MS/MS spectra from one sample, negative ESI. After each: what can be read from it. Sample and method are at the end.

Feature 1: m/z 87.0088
main peaks (15-100%) at m/z 41.0029 [C2HO- (CH2O2 lost)] / 43.0185 [C2H3O- (CO2 lost)] / 44.0876 / 50.3879 / 87.0083 [C3H3O3- precursor].
Call: Composition C3H3O3-; not identified further. Confidence 1.00. Eluted at 6.5 min. Collision energy 35.

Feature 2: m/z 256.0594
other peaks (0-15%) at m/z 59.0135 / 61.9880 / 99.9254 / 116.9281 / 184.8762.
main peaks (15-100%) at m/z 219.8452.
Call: Best ion formula, uncertain: C8H15ClNO6-. Some main peaks are unassigned, so the spectrum may be mixed. The spectrum may be mixed. Eluted at 6.4 min. Collision energy 35.

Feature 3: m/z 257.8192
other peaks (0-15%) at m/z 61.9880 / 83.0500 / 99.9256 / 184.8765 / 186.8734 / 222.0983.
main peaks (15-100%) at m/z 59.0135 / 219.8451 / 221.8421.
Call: Reads as inorganic or metal-containing ion. Confidence 0.80. Eluted at 6.4 min. Collision energy 35.

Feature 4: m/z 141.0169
main peaks (15-100%) at m/z 59.0134 [C2H3O2- (C2H3NaO2 lost)].
Call: Composition C4H6NaO4-; not identified further. Another ion of the same compound would help confirm this. Confidence 0.93. Eluted at 6.5 min. Collision energy 35.

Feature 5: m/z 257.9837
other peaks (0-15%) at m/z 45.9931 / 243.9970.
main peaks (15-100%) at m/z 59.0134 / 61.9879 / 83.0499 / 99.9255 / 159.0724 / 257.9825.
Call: No confident match or formula. Eluted at 6.5 min. Collision energy 35.

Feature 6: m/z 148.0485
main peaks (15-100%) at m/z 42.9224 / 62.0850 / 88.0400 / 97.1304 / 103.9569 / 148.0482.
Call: Best ion formula, uncertain: C9H7O2-. The selected precursor is its M+1 isotope peak. Eluted at 6.5 min. Collision energy 35.

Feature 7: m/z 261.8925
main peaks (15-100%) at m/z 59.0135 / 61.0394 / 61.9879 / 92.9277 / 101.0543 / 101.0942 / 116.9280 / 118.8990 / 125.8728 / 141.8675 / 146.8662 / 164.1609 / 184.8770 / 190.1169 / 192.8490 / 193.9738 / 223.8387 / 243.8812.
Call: Reads as inorganic or metal-containing ion. Confidence 0.65. Eluted at 6.4 min. Collision energy 35.

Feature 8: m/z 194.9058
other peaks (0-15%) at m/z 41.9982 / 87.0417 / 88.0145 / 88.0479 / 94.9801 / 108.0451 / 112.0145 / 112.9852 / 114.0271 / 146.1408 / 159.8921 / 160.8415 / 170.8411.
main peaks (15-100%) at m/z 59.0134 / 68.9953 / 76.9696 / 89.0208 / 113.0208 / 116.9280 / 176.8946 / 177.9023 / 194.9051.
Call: Likely iron adduct ion: FeC2H3O5S-. This scan alone may not settle the call. Confidence 0.77. Eluted at 6.5 min. Collision energy 35.

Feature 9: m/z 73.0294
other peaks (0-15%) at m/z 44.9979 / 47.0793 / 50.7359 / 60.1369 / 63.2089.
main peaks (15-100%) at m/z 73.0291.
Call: Composition C3H5O2-; not identified further. This scan alone may not settle the call. Eluted at 6.5 min. Collision energy 35.

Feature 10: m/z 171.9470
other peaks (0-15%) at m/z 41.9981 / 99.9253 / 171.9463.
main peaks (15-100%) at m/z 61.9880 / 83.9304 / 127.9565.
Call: Reads as inorganic or metal-containing ion. Confidence 0.80. Eluted at 6.4 min. Collision energy 35.

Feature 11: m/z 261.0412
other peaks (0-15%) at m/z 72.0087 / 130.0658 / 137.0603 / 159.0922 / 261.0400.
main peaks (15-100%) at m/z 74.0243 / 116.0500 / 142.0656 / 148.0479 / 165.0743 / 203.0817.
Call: Small ions: 142.0656 C10H8N-, 130.0658 C9H8N-, 116.0500 C8H6N-, 74.0243 C2H4NO2-, 72.0087 C2H2NO2-. Eluted at 6.5 min. Collision energy 35.

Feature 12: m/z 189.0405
other peaks (0-15%) at m/z 43.0186 [C2H3O- (C5H6O5 lost)] / 59.0135 [C2H3O2- (C5H6O4 lost)] / 73.0292 [C3H5O2- (C4H4O4 lost)] / 96.9927 [C4HO3- (C3H8O3 lost)] / 148.0048 / 174.0160 / 189.0397 [C7H9O6- precursor].
main peaks (15-100%) at m/z 41.0029 [C2HO- (C5H8O5 lost)] / 58.0056 / 68.9978 [C3HO2- (C4H8O4 lost)] / 71.0135 [C3H3O2- (C4H6O4 lost)] / 86.0005 / 89.0239 [C3H5O3- (C4H4O3 lost)] / 99.0083 [C4H3O3- (C3H6O3 lost)] / 100.9332 / 113.9953 [C4H2O4-•] / 129.0187 [C5H5O4- (C2H4O2 lost)].
Call: Composition C7H9O6-; not identified further. This scan alone may not settle the call. Confidence 0.96. Eluted at 6.5 min. Collision energy 35.

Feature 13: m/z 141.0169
main peaks (15-100%) at m/z 59.0134 [C2H3O2- (C2H3NaO2 lost)].
Call: Best ion formula, uncertain: C4H6NaO4-. Another ion of the same compound would help confirm this. Confidence 0.78. Eluted at 6.5 min. Collision energy 35.

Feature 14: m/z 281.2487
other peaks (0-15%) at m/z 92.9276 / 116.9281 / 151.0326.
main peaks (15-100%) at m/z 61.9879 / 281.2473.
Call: Best ion formula, uncertain: C18H33O2-. Some main peaks are unassigned, so the spectrum may be mixed. Eluted at 6.5 min. Collision energy 35.

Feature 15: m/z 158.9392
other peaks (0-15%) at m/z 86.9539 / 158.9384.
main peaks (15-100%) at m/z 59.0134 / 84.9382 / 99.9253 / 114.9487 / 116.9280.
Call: Reads as inorganic or metal-containing ion. Confidence 0.80. Eluted at 6.5 min. Collision energy 35.

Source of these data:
Species: Homo sapiens
Acquired on: Thermo Orbitrap Fusion Lumos Tribrid
Time: day 28 after CAR T infusion
Treatment: CD19 CAR T cell therapy
Method: HILIC negative
Clinical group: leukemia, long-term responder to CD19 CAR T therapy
Material: bone marrow serum
Sample metadata: sample source: Bone marrow serum
Data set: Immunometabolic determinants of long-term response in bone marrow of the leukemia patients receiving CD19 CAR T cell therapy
